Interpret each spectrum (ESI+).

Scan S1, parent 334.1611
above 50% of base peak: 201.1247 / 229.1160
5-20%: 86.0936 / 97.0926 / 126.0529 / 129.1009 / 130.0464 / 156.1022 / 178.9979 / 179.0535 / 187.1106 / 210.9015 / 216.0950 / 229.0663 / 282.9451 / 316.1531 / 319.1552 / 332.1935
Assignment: Ion formula probably C13H24N3O7+. RT = 0.8 min.
Ranked candidates for C13H23N3O7 [M+H]+: 19% Asp-Leu-Ser, CC(C)CC(NC(=O)C(N)CC(=O)O)C(=O)NC(CO)C(=O)O; 10% Asp-Ile-Ser, CCC(C)C(NC(=O)C(N)CC(=O)O)C(=O)NC(CO)C(=O)O; 71% something else
Peak formulas, by exact mass: 129.1009 C6H13N2O+; 156.1022 C8H14NO2+; 179.0535 C6H11O6+; 187.1106 C11H13N3+•; 201.1247 C12H15N3+•; 229.1160 C10H17N2O4+

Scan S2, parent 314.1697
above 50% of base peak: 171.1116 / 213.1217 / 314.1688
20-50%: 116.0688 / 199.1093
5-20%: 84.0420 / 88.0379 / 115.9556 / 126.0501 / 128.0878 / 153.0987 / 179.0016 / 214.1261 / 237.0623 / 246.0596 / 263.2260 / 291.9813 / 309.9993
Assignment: Likely formula C14H23N3O5 ([M+H]+, ion C14H24N3O5+). A better scan would help confirm this. RT = 0.8 min.
Ranked candidates for C14H23N3O5 [M+H]+: 28% Thr-Pro-Pro, CC(O)C(N)C(=O)N1CCCC1C(=O)N1CCCC1C(=O)O; 9% Pro-Thr-Pro, CC(O)C(NC(=O)C1CCCN1)C(=O)N1CCCC1C(=O)O; 3% NC(CCO)C(=O)N1CCCC1C(=O)N1CCCC1C(=O)O (in silico); 60% something else
Peak formulas, by exact mass: 88.0379 C3H6NO2+; 171.1116 C8H15N2O2+; 199.1093 C12H13N3+•; 213.1217 C10H17N2O3+; 314.1688 precursor

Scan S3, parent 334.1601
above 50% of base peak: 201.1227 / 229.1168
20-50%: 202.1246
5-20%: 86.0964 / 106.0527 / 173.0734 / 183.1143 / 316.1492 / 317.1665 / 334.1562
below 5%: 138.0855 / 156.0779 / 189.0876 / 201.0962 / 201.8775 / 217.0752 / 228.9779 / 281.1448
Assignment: Likely formula C13H23N3O7 ([M+H]+, ion C13H24N3O7+). RT = 0.8 min.
Ranked candidates for C13H23N3O7 [M+H]+: 19% Ile-Asp-Ser, CCC(C)C(N)C(=O)NC(CC(=O)O)C(=O)NC(CO)C(=O)O; 11% Leu-Asp-Ser, CC(C)CC(N)C(=O)NC(CC(=O)O)C(=O)NC(CO)C(=O)O; 9% Asp-Ile-Ser, CCC(C)C(NC(=O)C(N)CC(=O)O)C(=O)NC(CO)C(=O)O; 9% Asp-Leu-Ser, CC(C)CC(NC(=O)C(N)CC(=O)O)C(=O)NC(CO)C(=O)O; 52% something else
Peak formulas, by exact mass: 86.0964 C5H12N+; 201.1227 C9H17N2O3+; 229.1168 C10H17N2O4+; 316.1492 C13H22N3O6+ (H2O lost); 334.1562 precursor

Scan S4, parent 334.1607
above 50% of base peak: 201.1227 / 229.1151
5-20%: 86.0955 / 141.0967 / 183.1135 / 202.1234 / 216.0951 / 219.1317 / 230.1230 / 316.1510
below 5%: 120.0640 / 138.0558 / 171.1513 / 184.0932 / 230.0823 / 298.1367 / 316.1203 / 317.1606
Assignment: Likely formula C13H23N3O7 ([M+H]+, ion C13H24N3O7+). A better scan would help confirm this. RT = 0.8 min.
Ranked candidates for C13H23N3O7 [M+H]+: 14% Ile-Asp-Ser, CCC(C)C(N)C(=O)NC(CC(=O)O)C(=O)NC(CO)C(=O)O; 8% Leu-Asp-Ser, CC(C)CC(N)C(=O)NC(CC(=O)O)C(=O)NC(CO)C(=O)O; 6% Asp-Ile-Ser, CCC(C)C(NC(=O)C(N)CC(=O)O)C(=O)NC(CO)C(=O)O; 6% Asp-Leu-Ser, CC(C)CC(NC(=O)C(N)CC(=O)O)C(=O)NC(CO)C(=O)O; 66% something else
Peak formulas, by exact mass: 86.0955 C5H12N+; 201.1227 C9H17N2O3+; 219.1317 C9H19N2O4+

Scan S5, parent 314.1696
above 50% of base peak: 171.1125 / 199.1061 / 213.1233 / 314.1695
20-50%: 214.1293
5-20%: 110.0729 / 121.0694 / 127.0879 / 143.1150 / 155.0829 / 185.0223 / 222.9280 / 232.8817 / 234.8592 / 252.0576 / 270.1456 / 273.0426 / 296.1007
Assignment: Likely formula C14H23N3O5 ([M+H]+, ion C14H24N3O5+). A better scan would help confirm this. RT = 0.8 min.
Ranked candidates for C14H23N3O5 [M+H]+: 28% Thr-Pro-Pro, CC(O)C(N)C(=O)N1CCCC1C(=O)N1CCCC1C(=O)O; 9% Pro-Thr-Pro, CC(O)C(NC(=O)C1CCCN1)C(=O)N1CCCC1C(=O)O; 3% NC(CCO)C(=O)N1CCCC1C(=O)N1CCCC1C(=O)O (in silico); 60% something else
Peak formulas, by exact mass: 171.1125 C8H15N2O2+; 199.1061 C9H15N2O3+; 213.1233 C10H17N2O3+; 314.1695 precursor

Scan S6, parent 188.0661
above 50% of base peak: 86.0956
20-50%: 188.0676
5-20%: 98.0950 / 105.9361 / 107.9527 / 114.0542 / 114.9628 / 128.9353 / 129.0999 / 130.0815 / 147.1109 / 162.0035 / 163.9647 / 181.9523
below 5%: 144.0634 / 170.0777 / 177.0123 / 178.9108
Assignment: Ion formula probably C6H10N3O4+. A better scan would help confirm this. Much of the strong signal is not assigned to this ion. RT = 0.9 min

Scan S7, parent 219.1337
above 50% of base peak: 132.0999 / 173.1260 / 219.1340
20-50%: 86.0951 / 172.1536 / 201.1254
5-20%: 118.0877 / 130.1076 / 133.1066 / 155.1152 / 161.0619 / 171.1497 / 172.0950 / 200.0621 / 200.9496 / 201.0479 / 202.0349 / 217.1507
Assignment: Ion formula C9H19N2O4+; adduct and structure open. A better scan would help confirm this. RT = 1.0 min

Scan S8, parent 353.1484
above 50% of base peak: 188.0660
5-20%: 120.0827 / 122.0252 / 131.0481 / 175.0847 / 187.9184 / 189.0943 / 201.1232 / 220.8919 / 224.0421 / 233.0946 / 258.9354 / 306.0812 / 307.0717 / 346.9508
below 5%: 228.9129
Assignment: Ion formula probably C20H21N2O4+. A better scan would help confirm this. Much of the strong signal is not assigned to this ion. RT = 1.1 min

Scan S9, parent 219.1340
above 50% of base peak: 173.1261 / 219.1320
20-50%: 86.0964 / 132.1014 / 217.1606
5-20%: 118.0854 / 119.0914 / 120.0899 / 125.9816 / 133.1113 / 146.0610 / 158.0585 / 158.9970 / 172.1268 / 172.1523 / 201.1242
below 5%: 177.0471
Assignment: Likely formula C9H18N2O4 ([M+H]+, ion C9H19N2O4+). RT = 1.1 min

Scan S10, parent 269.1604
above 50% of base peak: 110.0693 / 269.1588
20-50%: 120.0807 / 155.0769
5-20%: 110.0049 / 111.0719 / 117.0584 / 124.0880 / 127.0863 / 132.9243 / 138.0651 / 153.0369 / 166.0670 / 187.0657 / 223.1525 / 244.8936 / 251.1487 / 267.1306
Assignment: Ion formula probably C12H21N4O3+. A better scan would help confirm this. RT = 1.1 min

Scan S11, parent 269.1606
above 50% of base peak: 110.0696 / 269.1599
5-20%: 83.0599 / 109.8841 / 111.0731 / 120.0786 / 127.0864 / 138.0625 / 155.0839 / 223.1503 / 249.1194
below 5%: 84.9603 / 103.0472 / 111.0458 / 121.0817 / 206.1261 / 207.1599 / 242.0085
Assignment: Ion formula probably C12H21N4O3+. A better scan would help confirm this. RT = 1.1 min

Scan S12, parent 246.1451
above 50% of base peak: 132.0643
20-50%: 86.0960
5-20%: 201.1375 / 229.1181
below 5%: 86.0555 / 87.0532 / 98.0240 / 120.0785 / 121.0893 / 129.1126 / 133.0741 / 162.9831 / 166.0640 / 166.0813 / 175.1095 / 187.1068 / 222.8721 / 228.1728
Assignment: Ion formula probably C10H20N3O4+. Class: Carboxylic acids and derivatives. RT = 1.1 min.
Peak formulas, by exact mass: 86.0960 C5H12N+; 132.0643 C5H10NO3+; 166.0813 C4H12N3O4+ (C6H8 lost); 187.1068 C8H15N2O3+ (C2H5NO lost); 229.1181 C10H17N2O4+ (NH3 lost)

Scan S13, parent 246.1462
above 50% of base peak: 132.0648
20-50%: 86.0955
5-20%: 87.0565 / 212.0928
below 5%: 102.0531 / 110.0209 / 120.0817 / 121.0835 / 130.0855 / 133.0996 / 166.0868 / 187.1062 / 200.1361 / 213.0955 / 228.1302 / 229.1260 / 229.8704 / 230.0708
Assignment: Ion formula probably C10H20N3O4+. A better scan would help confirm this. RT = 1.1 min.
Peak formulas, by exact mass: 86.0955 C5H12N+; 132.0648 C5H10NO3+

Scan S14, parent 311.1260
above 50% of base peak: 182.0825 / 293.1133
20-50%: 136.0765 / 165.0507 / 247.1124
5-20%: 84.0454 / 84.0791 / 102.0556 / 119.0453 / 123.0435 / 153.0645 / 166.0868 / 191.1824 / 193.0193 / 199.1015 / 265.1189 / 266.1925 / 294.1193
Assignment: Losses from the precursor: H2O to 293.1133, C5H7NO3 to 182.0825. RT = 1.1 min

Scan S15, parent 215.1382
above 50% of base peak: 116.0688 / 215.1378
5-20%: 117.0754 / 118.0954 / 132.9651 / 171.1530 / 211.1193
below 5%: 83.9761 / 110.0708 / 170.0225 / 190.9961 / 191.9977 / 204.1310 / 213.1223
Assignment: Ion formula C10H19N2O3+; adduct and structure open. A better scan would help confirm this. Much of the strong signal is not assigned to this ion. RT = 1.1 min

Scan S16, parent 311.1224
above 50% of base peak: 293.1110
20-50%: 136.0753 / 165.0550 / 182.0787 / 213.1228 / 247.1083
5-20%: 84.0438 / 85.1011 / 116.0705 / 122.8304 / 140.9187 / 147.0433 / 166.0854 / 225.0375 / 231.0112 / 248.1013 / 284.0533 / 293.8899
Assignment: Likely formula C14H18N2O6 ([M+H]+, ion C14H19N2O6+). RT = 1.1 min.
Ranked candidates for C14H18N2O6 [M+H]+: 20% alpha-Glutamyl-Tyrosine, NC(CCC(=O)O)C(=O)NC(Cc1ccc(O)cc1)C(=O)O; 80% something else
Peak formulas, by exact mass: 84.0438 C4H6NO+; 85.1011 C6H13+; 116.0705 C5H10NO2+; 136.0753 C8H10NO+; 147.0433 C9H7O2+; 166.0854 C9H12NO2+; 213.1228 C10H17N2O3+ (C4H2O3 lost); 225.0375 C10H9O6+ (C4H10N2 lost); 293.1110 C14H17N2O5+ (H2O lost)

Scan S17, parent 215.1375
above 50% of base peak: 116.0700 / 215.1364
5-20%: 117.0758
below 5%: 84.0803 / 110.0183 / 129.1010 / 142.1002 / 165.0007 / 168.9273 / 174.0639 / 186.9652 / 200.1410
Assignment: Likely formula C10H18N2O3 ([M+H]+, ion C10H19N2O3+). A better scan would help confirm this. RT = 1.1 min.
Peak formulas, by exact mass: 84.0803 C5H10N+; 116.0700 C5H10NO2+ (C5H9NO lost); 129.1010 C6H13N2O+ (C4H6O2 lost); 215.1364 precursor

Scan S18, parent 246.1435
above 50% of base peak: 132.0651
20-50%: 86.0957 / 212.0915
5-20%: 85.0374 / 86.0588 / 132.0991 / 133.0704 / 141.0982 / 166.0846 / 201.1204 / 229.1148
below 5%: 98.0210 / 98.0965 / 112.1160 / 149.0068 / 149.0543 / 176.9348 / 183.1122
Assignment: Ion formula probably C10H20N3O4+. A better scan would help confirm this. RT = 1.1 min.
Peak formulas, by exact mass: 86.0588 C4H8NO+; 86.0957 C5H12N+; 98.0965 C6H12N+; 132.0651 C5H10NO3+; 166.0846 C9H12NO2+ (CH8N2O2 lost); 183.1122 C9H15N2O2+ (CH5NO2 lost)

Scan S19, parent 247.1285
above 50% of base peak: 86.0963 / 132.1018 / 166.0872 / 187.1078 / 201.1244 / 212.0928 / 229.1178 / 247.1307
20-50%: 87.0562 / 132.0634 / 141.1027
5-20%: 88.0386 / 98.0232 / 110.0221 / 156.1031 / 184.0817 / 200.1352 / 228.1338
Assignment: Losses from the precursor: H2O to 229.1178, C2H4O2 to 187.1078. Fragments with one fitting formula: 132.1018 C6H14NO2+, 98.0232 C4H4NO2+, 88.0386 C3H6NO2+, 86.0963 C5H12N+. Often a marker: 86.0963 (leucine or isoleucine immonium); isomers are possible. RT = 1.2 min

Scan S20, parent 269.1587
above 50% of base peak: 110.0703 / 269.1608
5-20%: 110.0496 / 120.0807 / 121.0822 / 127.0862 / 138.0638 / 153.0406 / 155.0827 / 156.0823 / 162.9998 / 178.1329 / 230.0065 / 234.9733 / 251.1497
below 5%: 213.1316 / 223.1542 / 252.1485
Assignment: Likely formula C12H20N4O3 ([M+H]+, ion C12H21N4O3+). Class: Carboxylic acids and derivatives. A better scan would help confirm this. RT = 1.2 min.
Ranked candidates for C12H20N4O3 [M+H]+: 16% Histidinyl-Leucine, CC(C)CC(NC(=O)C(N)Cc1c[nH]cn1)C(=O)O; 11% Histidinyl-Isoleucine, CCC(C)C(NC(=O)C(N)Cc1c[nH]cn1)C(=O)O; 73% something else
Peak formulas, by exact mass: 110.0703 C5H8N3+; 120.0807 C8H10N+; 127.0862 C6H11N2O+; 153.0406 C5H5N4O2+; 178.1329 C10H16N3+ (C2H5NO3 lost); 223.1542 C11H19N4O+ (CH2O2 lost); 251.1497 C12H19N4O2+ (H2O lost); 269.1608 precursor

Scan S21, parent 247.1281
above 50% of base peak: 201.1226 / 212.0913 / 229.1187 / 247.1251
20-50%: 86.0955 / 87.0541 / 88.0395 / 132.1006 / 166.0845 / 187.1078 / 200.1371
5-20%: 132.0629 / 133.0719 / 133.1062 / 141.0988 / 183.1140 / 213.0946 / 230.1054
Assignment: Losses from the precursor: CH2O2 to 201.1226. Fragments with one fitting formula: 88.0395 C3H6NO2+, 87.0541 C3H7N2O+, 86.0955 C5H12N+. Often a marker: 86.0955 (leucine or isoleucine immonium); isomers are possible. RT = 1.2 min

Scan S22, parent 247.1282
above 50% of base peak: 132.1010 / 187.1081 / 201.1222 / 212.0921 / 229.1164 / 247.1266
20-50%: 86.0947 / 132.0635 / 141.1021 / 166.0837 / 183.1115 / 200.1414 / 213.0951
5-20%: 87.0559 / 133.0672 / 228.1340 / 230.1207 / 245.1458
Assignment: Likely formula C10H18N2O5 ([M+H]+, ion C10H19N2O5+). A better scan would help confirm this. RT = 1.2 min.
Ranked candidates for C10H18N2O5 [M+H]+: 29% 2-amino-5-[[(1S)-1-carboxybutyl]amino]-5-oxopentanoic acid, CCCC(NC(=O)CCC(N)C(=O)O)C(=O)O; 24% gamma-glutamylvaline, CC(C)C(NC(=O)CCC(N)C(=O)O)C(=O)O; 47% something else
Peak formulas, by exact mass: 132.1010 C6H14NO2+; 141.1021 C7H13N2O+; 183.1115 C9H15N2O2+ (CH2O2 + H2O lost); 201.1222 C9H17N2O3+ (CH2O2 lost); 229.1164 C10H17N2O4+ (H2O lost); 247.1266 precursor

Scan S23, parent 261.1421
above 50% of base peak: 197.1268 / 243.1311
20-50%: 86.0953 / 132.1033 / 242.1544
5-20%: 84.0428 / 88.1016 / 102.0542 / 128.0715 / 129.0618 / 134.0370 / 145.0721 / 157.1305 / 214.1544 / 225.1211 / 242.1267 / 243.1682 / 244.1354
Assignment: Losses from the precursor: H2O to 243.1311. Fragments with one fitting formula: 102.0542 C4H8NO2+, 86.0953 C5H12N+. Often a marker: 86.0953 (leucine or isoleucine immonium); isomers are possible. RT = 1.3 min

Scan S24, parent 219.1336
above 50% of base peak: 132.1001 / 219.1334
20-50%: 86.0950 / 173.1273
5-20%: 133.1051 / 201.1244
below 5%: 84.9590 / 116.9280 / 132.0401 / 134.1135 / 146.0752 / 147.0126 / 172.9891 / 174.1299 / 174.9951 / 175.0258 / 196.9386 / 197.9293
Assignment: Ion formula C9H19N2O4+; adduct and structure open. A better scan would help confirm this. RT = 1.3 min

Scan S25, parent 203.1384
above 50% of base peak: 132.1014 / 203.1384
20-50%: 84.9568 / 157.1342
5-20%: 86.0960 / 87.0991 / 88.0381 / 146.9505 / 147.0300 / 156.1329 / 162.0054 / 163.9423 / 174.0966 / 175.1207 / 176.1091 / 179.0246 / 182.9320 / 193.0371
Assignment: Tentatively Ala-Leu, CC(C)CC(NC(=O)C(C)N)C(=O)O or a related isomer (C9H18N2O3, [M+H]+). RT = 1.4 min

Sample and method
Organism: Homo sapiens
Acquired on: maXis
Study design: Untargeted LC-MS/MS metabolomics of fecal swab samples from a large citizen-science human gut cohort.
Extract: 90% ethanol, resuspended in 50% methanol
Material: feces
Clinical group: unhealthy (not otherwise specified)
Study: AmericanGut3K dataset
Tags: Fecal
